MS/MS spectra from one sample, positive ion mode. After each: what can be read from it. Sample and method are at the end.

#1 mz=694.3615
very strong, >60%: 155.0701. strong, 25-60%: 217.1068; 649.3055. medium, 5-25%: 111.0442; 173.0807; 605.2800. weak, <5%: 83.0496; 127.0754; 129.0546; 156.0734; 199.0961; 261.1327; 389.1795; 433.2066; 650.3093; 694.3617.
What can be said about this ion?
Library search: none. Ranked ion formulas (unconfirmed): C39H52NO10+ 0.14; C32H56NO15+ 0.10. Losses from the precursor: C2H7N to 649.3055. RT 4.9 min.

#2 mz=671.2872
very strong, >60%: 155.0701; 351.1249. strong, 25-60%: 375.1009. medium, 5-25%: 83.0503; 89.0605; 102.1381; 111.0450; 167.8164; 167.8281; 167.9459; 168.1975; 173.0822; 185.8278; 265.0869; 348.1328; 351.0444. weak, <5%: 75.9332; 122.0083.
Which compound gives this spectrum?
Likely formula C30H48O15 ([M+Na]+, ion C30H48NaO15+). Class: Carboxylic acids and derivatives. This ion alone may not settle the call. RT 4.9 min.
Peak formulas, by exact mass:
- 83.0503 C5H7O+
- 89.0605 C4H9O2+
- 111.0450 C6H7O2+
- 173.0822 C8H13O4+

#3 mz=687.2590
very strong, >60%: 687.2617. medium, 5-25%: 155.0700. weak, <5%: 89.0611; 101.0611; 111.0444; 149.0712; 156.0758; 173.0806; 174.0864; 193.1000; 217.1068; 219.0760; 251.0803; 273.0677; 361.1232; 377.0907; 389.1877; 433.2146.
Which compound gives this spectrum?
Ion formula probably C30H48KO15+. This ion alone may not settle the call. RT 4.9 min.
Peak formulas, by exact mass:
- 89.0611 C4H9O2+
- 101.0611 C5H9O2+
- 111.0444 C6H7O2+
- 173.0806 C8H13O4+
- 217.1068 C10H17O5+
- 273.0677 C17H14KO+
- 687.2617 C30H48KO15+ (precursor)

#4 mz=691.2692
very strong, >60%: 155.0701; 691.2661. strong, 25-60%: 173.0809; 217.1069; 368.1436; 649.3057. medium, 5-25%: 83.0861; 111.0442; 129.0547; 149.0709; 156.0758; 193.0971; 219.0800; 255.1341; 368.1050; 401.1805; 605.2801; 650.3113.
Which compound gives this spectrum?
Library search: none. Formula: undetermined. Small ions: 83.0861 C6H11+. RT 4.9 min.

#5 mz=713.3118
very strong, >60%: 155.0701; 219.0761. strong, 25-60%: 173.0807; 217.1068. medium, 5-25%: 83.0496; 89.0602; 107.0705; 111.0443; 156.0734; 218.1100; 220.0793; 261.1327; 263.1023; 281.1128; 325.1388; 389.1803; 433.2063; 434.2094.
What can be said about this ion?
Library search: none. Formula: undetermined. Small ions: 107.0705 C4H11O3+, 89.0602 C4H9O2+. RT 4.9 min.

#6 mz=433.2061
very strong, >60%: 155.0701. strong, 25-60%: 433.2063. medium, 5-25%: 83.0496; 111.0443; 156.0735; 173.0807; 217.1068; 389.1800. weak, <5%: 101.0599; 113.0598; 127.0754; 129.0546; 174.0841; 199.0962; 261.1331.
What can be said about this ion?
Tentatively 1,4,7,14,17,20-hexaoxacyclohexacosane-8,13,21,26-tetrone, O=C1CCCCC(=O)OCCOCCOC(=O)CCCCC(=O)OCCOCCO1 (C20H32O10, [M+H]+). Class: Carboxylic acids and derivatives. RT 4.9 min.
Peak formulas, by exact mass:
- 83.0496 C5H7O+
- 111.0443 C6H7O2+
- 127.0754 C7H11O2+
- 173.0807 C8H13O4+
- 217.1068 C10H17O5+
- 389.1800 C18H29O9+
- 433.2063 C20H33O10+ (precursor)
Candidates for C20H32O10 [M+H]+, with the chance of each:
- 1,4,7,14,17,20-hexaoxacyclohexacosane-8,13,21,26-tetrone, O=C1CCCCC(=O)OCCOCCOC(=O)CCCCC(=O)OCCOCCO1 0.67
- not listed 0.33

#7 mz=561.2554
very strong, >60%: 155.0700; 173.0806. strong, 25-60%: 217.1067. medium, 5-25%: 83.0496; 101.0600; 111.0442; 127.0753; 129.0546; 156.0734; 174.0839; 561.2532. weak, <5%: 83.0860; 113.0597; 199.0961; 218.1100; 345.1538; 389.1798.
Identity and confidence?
Ion formula probably C24H42NaO13+. This ion alone may not settle the call. RT 4.9 min.
Peak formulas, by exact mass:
- 83.0496 C5H7O+
- 101.0600 C5H9O2+
- 111.0442 C6H7O2+
- 127.0753 C7H11O2+
- 129.0546 C6H9O3+
- 561.2532 C24H42NaO13+ (precursor)

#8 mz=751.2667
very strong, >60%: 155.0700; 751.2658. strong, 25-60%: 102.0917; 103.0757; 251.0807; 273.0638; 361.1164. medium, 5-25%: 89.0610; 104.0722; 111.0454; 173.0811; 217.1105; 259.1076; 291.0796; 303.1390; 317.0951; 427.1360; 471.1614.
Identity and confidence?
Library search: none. Formula: undetermined. Small ions: 104.0722 C4H10NO2+, 89.0610 C4H9O2+. Often a marker: 89.0610 (polyethylene glycol unit); isomers are possible. RT 4.9 min.

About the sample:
Species: Homo sapiens
Mass spectrometer: Q Exactive
Preparation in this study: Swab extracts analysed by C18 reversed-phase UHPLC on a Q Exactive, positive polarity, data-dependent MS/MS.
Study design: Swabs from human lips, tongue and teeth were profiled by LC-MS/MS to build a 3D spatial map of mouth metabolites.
Material: mouth swab
Method: C18 RP-UHPLC, Q Exactive, positive mode
Project: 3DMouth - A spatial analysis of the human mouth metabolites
Keywords: Human, Swab, Mouth, Teeth
Repository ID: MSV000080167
